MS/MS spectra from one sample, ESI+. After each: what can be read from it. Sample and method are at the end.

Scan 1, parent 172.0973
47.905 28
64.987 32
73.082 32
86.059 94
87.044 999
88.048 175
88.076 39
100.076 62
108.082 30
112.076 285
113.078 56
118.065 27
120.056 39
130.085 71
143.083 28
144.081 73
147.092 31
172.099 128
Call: Neutral losses: C2H4O2 to 112.076. Best ion formula, uncertain: C8H14NO3+. Confidence 0.67. Retention 110 s.

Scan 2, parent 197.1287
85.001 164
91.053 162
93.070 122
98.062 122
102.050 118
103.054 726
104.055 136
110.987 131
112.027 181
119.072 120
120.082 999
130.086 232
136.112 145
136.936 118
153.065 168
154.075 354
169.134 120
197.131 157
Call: Neutral losses: CO to 169.134. Best ion formula, uncertain: C10H17N2O2+. Confidence 0.60. Retention 116 s.

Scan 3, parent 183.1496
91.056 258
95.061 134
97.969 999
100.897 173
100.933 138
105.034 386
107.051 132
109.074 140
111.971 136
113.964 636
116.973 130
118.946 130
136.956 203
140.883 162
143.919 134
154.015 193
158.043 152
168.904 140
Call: Best ion formula, uncertain: C10H19N2O+. Possibly formed in the source. Much of the strong signal is not assigned to this ion. Retention 119 s.

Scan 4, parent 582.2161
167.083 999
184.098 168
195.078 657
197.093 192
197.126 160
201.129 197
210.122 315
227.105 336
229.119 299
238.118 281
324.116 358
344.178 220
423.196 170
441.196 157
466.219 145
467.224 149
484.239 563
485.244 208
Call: Best ion formula, uncertain: C32H32N5O4S+. Confidence 0.58. Retention 126 s.

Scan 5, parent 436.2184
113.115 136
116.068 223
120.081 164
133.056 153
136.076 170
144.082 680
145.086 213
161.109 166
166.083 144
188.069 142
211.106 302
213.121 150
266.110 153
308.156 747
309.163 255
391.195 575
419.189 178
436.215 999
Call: Neutral losses: NH3 to 419.189, CH3NO to 391.195. Best ion formula, uncertain: C18H31N5NaO6+. A better scan would help confirm this. Confidence 0.65. Retention 131 s.

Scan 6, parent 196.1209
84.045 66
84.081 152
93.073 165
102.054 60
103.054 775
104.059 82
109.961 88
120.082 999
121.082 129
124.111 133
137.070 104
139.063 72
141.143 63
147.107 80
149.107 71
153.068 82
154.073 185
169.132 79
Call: Neutral losses: C3H6 to 154.073. No confident formula. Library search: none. Retention 133 s.

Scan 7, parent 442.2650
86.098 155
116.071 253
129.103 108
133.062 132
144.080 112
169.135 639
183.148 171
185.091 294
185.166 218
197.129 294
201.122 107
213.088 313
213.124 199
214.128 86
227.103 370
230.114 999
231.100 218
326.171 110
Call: Ion C20H36N5O6+, likely [M+H]+ of C20H35N5O6; structure open. Confidence 0.83. Retention 133 s.

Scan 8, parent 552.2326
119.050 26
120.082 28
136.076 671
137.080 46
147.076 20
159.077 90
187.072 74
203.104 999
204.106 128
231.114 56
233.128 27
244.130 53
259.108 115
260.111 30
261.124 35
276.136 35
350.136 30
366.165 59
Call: [M+H]+ of C24H33N5O10; a weak lead is CC(NC(=O)C(N)CC(=O)O)C(=O)NC(Cc1ccc(O)cc1)C(=O)N1CCCC1C(=O)NC(CO)C(=O)O or something close to it. Confidence 0.54. Retention 141 s.
Chance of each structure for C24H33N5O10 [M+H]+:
  CC(NC(=O)C(N)CC(=O)O)C(=O)NC(Cc1ccc(O)cc1)C(=O)N1CCCC1C(=O)NC(CO)C(=O)O: 0.54
  other: 0.46

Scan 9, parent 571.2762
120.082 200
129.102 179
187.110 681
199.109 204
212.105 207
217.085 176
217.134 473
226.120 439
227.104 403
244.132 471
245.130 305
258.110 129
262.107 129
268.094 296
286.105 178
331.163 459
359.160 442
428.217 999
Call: Best ion formula, uncertain: C24H39N6O10+. A better scan would help confirm this. Confidence 0.70. Retention 149 s.

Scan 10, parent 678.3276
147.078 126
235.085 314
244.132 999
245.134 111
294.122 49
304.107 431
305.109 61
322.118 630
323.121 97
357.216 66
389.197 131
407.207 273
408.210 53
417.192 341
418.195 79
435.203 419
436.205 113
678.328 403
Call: Best ion formula, uncertain: C29H44N9O10+. Confidence 0.61. Retention 153 s.

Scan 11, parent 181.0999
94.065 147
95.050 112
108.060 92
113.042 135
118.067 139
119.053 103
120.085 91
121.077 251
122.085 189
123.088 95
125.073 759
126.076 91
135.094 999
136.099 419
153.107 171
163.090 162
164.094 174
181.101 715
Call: Neutral losses: H2O to 163.090, CH2O2 to 135.094. Composition C6H17N2O2S+; not identified further. Possibly formed in the source. Retention 171 s.

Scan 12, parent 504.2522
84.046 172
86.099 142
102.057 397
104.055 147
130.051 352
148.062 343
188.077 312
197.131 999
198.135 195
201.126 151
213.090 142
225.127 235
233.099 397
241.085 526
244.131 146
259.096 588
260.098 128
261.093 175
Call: Small ions: 102.057 C4H8NO2+, 84.046 C4H6NO+. Often a marker: 84.046 (glutamate or glutamine fragment); isomers are possible. No confident formula. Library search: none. Retention 174 s.

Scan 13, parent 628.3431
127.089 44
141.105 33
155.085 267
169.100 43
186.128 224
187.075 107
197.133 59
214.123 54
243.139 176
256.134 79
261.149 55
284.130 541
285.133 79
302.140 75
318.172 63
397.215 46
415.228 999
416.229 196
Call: Candidate ion formulas, none certain: C35H51NO7P+, score 0.10. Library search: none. Retention 184 s.

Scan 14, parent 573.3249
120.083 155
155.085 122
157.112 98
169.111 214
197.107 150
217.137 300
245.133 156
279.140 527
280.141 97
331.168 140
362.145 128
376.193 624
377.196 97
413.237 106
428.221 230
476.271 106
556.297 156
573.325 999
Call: Neutral losses: NH3 to 556.297. Candidate ion formulas, none certain: C36H46ClN2O2+, score 0.08. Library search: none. Retention 186 s.

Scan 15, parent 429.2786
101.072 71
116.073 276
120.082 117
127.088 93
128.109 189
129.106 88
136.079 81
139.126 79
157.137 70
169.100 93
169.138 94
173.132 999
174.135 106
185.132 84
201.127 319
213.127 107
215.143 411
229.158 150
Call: Small ions: 127.088 C6H11N2O+, 101.072 C4H9N2O+. No confident formula. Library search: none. Retention 188 s.

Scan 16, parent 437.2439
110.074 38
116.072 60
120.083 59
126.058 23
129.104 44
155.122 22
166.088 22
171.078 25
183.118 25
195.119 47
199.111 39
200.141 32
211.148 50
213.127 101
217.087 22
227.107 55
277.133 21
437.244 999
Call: Small ions: 116.072 C5H10NO2+. No confident formula. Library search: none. Retention 188 s.

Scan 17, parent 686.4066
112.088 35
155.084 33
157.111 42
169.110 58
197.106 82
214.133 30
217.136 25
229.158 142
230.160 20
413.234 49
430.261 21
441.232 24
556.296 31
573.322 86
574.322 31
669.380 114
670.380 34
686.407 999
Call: Neutral losses: NH3 to 669.380. [M+H]+ of C33H51N9O7; a weak lead is CCC(C)C(NC(=O)C1CCCN1C(=O)C(Cc1ccccc1)NC(=O)C1CCCN1C(=O)CNC(=O)C(N)CCCNC(=N)N)C(=O)O or something close to it. Confidence 0.62. Retention 217 s.
Chance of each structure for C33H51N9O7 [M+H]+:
  CCC(C)C(NC(=O)C1CCCN1C(=O)C(Cc1ccccc1)NC(=O)C1CCCN1C(=O)CNC(=O)C(N)CCCNC(=N)N)C(=O)O: 0.62
  CC(C)CC(NC(=O)C1CCCN1C(=O)C(Cc1ccccc1)NC(=O)C1CCCN1C(=O)CNC(=O)C(N)CCCNC(=N)N)C(=O)O (in silico): 0.03
  other: 0.35

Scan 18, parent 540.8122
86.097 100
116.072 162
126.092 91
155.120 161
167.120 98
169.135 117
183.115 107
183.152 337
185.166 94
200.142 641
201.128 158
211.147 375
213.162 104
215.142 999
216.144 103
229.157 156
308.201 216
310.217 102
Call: Small ions: 169.135 C9H17N2O+, 155.120 C8H15N2O+, 116.072 C5H10NO2+. No confident formula. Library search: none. Retention 221 s.

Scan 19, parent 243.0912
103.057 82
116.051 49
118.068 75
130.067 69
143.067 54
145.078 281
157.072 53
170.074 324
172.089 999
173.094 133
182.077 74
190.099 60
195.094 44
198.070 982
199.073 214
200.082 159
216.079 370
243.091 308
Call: Neutral losses: HCN to 216.079, CH3NO to 198.070. Candidate ion formulas, none certain: C9H15N4O2S+, score 0.17. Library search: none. Retention 224 s.

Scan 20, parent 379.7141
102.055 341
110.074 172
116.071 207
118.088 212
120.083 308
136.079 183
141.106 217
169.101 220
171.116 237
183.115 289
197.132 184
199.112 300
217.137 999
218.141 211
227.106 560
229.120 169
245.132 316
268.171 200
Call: Small ions: 118.088 C5H12NO2+, 116.071 C5H10NO2+, 102.055 C4H8NO2+. No confident formula. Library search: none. Retention 227 s.

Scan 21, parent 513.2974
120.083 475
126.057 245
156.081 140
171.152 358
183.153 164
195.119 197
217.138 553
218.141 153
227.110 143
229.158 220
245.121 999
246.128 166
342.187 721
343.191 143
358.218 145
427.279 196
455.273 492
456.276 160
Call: Small ions: 126.057 C6H8NO2+. No confident formula. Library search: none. Retention 235 s.

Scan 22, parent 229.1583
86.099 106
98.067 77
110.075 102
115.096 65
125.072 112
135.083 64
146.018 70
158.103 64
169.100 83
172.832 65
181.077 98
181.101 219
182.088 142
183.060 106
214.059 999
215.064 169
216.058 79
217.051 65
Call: No confident formula. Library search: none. Retention 239 s.

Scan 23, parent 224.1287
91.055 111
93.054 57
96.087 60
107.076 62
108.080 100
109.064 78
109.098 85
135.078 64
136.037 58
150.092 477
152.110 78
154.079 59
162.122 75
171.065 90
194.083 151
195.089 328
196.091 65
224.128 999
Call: Best ion formula, uncertain: C12H18NO3+. Confidence 0.60. Retention 244 s.

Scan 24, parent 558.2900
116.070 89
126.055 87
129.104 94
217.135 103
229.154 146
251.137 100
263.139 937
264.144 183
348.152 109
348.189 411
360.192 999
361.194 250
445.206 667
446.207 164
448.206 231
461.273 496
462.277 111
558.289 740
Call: Ion C26H41N5NaO7+, likely [M+Na]+ of C26H41N5O7; structure open. Confidence 0.90. Retention 245 s.

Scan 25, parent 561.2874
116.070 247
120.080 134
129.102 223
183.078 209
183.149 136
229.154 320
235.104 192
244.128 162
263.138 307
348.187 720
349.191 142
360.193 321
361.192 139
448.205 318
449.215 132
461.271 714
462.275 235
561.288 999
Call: Ion C26H42N4NaO8+, likely [M+Na]+ of C26H42N4O8; structure open. Another ion of the same compound would help confirm this. Confidence 0.89. Retention 250 s.

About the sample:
Source given for the study: environmental samples
Acquired on: maXis
Preparation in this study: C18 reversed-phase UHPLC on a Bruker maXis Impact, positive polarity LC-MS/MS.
Setting: cave
Material: bacterial isolate
Project: Cave Bacteria Metabolic Profiling
